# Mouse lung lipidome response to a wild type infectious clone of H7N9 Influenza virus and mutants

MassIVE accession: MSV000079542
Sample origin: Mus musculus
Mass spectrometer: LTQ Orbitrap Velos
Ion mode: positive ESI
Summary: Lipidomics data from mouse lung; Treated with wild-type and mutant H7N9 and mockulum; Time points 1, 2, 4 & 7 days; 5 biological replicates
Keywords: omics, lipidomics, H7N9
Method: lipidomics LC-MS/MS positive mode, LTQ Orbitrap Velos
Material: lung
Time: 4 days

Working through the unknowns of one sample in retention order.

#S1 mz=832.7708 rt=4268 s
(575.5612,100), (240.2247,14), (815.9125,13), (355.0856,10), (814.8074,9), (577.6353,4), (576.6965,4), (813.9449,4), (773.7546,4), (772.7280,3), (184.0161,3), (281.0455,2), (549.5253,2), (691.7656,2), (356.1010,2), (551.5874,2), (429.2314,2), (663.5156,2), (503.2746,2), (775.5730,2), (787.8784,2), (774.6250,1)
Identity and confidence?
Best ion formula, uncertain: C53H102NO5+. (p = 0.54)

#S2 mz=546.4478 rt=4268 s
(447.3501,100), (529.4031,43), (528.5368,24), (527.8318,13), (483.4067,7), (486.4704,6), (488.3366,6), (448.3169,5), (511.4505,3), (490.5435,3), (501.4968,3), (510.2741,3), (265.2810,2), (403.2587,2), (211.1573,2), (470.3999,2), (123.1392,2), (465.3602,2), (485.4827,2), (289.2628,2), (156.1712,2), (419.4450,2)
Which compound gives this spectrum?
Best ion formula, uncertain: C34H60NO4+.

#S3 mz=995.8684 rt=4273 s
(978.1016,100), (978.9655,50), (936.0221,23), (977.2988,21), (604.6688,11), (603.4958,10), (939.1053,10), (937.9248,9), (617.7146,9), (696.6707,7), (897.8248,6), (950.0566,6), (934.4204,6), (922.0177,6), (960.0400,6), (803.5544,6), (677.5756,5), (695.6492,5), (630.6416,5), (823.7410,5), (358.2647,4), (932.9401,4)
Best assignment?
Best ion formula, uncertain: C63H115N2O6+. Another ion of the same compound would help confirm this.

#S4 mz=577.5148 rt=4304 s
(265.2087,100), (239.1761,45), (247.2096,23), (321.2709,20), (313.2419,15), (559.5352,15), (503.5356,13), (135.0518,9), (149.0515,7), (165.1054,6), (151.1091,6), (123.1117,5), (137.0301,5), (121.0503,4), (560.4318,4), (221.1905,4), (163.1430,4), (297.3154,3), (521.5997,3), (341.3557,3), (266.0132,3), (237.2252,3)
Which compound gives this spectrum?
The ion is C37H69O4+. This scan alone may not settle the call.

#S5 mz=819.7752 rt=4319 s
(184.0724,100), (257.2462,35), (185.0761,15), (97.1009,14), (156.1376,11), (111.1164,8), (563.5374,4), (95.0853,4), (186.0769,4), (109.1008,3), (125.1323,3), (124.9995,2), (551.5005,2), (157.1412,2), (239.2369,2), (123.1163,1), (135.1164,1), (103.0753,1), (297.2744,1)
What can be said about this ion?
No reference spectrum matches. No formula scored well. Small ions: 156.1376 C9H18NO+, 111.1164 C8H15+, 97.1009 C7H13+.

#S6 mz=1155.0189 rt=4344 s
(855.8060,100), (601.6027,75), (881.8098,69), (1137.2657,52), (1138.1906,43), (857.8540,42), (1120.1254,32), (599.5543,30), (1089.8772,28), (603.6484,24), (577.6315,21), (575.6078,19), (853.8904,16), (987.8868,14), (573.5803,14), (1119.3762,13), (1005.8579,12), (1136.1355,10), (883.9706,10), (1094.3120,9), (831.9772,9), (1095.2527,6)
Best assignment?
Best ion formula, uncertain: C73H136NO8+. This scan alone may not settle the call. Some main peaks are unassigned, so the spectrum may be mixed.

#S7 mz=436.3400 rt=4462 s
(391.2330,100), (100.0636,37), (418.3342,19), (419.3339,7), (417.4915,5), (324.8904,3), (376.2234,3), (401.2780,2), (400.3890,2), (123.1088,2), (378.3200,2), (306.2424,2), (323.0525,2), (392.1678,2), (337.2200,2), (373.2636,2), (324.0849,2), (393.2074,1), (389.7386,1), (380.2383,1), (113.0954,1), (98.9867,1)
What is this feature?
Best ion formula, uncertain: C26H46NO4+. Some main peaks are unassigned, so the spectrum may be mixed.

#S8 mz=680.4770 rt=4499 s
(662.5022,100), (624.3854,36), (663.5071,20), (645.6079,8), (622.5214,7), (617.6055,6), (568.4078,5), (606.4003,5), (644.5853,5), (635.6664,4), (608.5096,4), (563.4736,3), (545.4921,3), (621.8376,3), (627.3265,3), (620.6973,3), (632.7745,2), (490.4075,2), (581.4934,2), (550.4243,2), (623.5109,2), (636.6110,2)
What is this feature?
Best ion formula, uncertain: C42H67NO4P+. Another ion of the same compound would help confirm this. Some main peaks are unassigned, so the spectrum may be mixed.

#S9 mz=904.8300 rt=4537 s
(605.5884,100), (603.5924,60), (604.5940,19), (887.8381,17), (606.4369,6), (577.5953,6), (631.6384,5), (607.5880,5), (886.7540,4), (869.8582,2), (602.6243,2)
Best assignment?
The ion is C57H110NO6+. This scan alone may not settle the call.

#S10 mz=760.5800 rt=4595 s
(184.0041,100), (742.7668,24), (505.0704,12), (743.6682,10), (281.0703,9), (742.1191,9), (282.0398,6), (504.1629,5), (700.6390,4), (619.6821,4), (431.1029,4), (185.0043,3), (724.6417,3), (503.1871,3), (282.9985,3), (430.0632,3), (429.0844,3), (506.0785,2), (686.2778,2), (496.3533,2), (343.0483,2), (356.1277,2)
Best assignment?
Best ion formula, uncertain: C42H83NO8P+.

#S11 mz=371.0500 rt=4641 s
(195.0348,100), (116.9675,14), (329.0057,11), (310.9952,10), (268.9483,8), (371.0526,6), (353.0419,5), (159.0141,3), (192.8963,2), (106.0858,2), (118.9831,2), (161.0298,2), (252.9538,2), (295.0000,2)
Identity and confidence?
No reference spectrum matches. Formula candidates: C15H16FN2O4S2+, score 0.36.

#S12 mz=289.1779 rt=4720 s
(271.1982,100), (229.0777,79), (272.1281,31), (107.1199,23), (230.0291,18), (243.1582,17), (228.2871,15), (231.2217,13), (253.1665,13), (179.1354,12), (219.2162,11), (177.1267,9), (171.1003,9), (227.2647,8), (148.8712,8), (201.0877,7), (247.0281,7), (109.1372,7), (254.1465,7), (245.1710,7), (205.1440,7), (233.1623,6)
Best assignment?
Best ion formula, uncertain: C18H25O3+. Some main peaks are unassigned, so the spectrum may be mixed.

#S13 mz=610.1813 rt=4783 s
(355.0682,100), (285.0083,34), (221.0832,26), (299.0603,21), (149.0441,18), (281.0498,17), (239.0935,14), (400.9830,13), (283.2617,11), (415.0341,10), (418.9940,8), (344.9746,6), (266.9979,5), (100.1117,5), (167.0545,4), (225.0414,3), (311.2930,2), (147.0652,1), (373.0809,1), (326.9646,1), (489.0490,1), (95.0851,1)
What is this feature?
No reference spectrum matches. No formula scored well. Small ions: 149.0441 C5H9O5+, 100.1117 C6H14N+.

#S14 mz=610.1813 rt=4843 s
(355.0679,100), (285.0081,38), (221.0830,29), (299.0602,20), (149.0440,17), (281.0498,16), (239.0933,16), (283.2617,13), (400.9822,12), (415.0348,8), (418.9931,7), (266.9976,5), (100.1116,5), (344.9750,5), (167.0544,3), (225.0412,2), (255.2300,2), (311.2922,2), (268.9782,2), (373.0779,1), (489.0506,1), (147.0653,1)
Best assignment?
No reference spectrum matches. No formula scored well. Small ions: 149.0440 C5H9O5+, 100.1116 C6H14N+.

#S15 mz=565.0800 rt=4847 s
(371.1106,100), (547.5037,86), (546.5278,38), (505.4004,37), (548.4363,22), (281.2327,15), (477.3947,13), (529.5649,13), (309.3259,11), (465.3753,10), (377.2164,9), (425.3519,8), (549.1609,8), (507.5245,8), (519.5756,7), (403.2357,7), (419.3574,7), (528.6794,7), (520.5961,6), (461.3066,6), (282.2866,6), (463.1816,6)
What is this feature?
Tentatively dTDP-D-glucose, Cc1cn(C2CC(O)C(COP(=O)(O)OP(=O)(O)OC3OC(CO)C(O)C(O)C3O)O2)c(=O)[nH]c1=O or a related isomer (C16H26N2O16P2, [M+H]+).

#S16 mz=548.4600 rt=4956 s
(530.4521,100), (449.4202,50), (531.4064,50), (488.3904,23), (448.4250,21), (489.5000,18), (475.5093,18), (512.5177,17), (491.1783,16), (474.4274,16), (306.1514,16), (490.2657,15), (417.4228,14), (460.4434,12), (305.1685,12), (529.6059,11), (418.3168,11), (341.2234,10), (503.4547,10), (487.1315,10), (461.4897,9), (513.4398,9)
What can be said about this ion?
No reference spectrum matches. No formula scored well. Mass differences fit H2O to 530.4521.

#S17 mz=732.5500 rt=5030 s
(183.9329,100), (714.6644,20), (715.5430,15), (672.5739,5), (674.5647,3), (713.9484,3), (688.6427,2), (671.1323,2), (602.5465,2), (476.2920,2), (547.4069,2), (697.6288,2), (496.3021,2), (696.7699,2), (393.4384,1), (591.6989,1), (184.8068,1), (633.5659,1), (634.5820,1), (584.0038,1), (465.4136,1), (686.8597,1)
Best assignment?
Best ion formula, uncertain: C40H79NO8P+. Some main peaks are unassigned, so the spectrum may be mixed.

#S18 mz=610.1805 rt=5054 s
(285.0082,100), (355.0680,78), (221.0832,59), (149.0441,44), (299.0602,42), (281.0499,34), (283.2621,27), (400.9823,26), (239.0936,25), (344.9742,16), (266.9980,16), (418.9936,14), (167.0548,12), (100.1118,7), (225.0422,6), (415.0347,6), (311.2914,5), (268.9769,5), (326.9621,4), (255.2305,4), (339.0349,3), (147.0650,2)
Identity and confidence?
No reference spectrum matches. No formula scored well. Small ions: 149.0441 C5H9O5+, 100.1118 C6H14N+.

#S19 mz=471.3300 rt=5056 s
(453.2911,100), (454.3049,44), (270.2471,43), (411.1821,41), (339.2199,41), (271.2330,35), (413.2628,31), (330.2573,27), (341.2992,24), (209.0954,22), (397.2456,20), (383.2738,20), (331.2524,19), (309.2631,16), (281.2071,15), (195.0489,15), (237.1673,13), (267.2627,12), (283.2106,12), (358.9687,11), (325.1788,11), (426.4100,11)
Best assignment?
Best ion formula, uncertain: C27H43N4O3+.

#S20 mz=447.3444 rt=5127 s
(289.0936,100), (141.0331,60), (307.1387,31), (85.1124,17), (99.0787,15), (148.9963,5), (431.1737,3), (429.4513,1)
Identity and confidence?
Best ion formula, uncertain: C28H47O4+. Some main peaks are unassigned, so the spectrum may be mixed.

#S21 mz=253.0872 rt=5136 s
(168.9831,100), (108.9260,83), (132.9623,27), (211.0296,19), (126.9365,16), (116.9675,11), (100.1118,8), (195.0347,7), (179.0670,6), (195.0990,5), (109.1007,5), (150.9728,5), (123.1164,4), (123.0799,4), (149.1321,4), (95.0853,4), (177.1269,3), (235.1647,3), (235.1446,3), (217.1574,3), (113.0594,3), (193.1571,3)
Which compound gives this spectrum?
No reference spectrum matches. No formula scored well. Small ions: 109.1007 C8H13+.
